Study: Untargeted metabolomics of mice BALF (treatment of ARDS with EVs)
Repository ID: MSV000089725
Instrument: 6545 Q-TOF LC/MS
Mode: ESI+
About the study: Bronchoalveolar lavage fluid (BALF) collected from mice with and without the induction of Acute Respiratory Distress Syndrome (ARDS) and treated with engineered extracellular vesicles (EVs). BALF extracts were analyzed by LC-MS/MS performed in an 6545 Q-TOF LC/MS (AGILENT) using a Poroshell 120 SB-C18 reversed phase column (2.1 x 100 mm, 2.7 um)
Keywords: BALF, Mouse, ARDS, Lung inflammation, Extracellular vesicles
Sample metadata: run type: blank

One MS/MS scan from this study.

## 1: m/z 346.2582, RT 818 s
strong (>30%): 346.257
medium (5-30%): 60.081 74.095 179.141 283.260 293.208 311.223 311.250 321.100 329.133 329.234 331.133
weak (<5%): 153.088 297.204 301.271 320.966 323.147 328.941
Fragments with one fitting formula: 60.081 C3H10N+. No confident formula. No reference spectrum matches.
